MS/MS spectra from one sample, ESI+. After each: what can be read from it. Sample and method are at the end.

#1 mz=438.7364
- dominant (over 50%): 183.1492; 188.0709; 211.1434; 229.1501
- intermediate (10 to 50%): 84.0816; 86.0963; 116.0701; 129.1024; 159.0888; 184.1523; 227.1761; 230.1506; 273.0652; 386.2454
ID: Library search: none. No formula scored well. By mass alone: 129.1024 C6H13N2O+, 116.0701 C5H10NO2+, 86.0963 C5H12N+, 84.0816 C5H10N+. Observed at 2.7 min.

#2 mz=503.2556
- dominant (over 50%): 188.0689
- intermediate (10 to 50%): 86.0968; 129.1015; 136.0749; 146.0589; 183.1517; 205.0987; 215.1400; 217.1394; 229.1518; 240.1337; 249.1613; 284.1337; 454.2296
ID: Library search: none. No formula scored well. By mass alone: 86.0968 C5H12N+. Observed at 2.7 min.

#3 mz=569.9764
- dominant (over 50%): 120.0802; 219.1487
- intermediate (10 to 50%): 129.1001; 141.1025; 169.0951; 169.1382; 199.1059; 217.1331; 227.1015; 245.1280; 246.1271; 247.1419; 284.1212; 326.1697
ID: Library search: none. No formula scored well. By mass alone: 141.1025 C7H13N2O+, 120.0802 C8H10N+. Observed at 2.7 min.

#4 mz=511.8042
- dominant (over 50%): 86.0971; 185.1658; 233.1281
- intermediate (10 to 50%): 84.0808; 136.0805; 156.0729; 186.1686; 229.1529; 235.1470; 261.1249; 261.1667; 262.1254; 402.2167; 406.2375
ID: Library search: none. No formula scored well. By mass alone: 86.0971 C5H12N+, 84.0808 C5H10N+. Observed at 2.8 min.

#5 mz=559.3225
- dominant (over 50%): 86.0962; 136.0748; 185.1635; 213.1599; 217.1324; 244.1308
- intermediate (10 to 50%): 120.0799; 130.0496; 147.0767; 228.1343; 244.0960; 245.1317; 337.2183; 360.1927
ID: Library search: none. No formula scored well. By mass alone: 130.0496 C5H8NO3+, 120.0799 C8H10N+, 86.0962 C5H12N+. Observed at 2.8 min.

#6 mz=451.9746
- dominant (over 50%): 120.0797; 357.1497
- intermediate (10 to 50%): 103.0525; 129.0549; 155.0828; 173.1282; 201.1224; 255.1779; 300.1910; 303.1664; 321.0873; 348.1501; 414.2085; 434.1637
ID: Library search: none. No formula scored well. By mass alone: 129.0549 C6H9O3+. Observed at 2.8 min.

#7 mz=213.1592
- dominant (over 50%): 86.0971 [C5H12N+]; 140.1427 [C9H18N+ (loss of C2H3NO2)]
- intermediate (10 to 50%): 84.0808 [C5H10N+]; 84.9628; 91.0547 [C7H7+]; 100.0764 [C5H10NO+]; 107.0865; 110.0588; 114.0921 [C6H12NO+ (loss of C5H9NO)]; 141.1476; 149.9443; 168.1385 [C10H18NO+ (loss of CH3NO)]
- minor (up to 10%): 82.0653 [C5H8N+]; 142.0479
ID: Tentative composition C11H21N2O2+. Likely class: Carboxylic acids and derivatives. Observed at 2.9 min.
Candidates for C11H20N2O2 [M+H]+, with the chance of each: 3-[(2S)-butan-2-yl]-6-propan-2-ylpiperazine-2,5-dione, CCC(C)C1NC(=O)C(C(C)C)NC1=O (12%); 3,3,6-triethyl-6-methylpiperazine-2,5-dione, CCC1(C)NC(=O)C(CC)(CC)NC1=O (3%); other (85%)

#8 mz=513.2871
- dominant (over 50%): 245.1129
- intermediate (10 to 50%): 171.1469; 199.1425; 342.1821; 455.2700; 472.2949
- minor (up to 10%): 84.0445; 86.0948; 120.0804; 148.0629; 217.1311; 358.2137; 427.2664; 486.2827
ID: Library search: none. No formula scored well. By mass alone: 120.0804 C8H10N+, 84.0445 C4H6NO+. Observed at 2.9 min.

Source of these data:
Organism: Cutibacterium acnes
Instrument: maXis
Method: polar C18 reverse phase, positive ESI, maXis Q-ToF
Extract: methanol
Medium: fecal culture medium with bile salts
Time: 72 h anaerobic incubation
Material: bacterial culture
Strain: Propionibacterium acnes HL025PA2
Study: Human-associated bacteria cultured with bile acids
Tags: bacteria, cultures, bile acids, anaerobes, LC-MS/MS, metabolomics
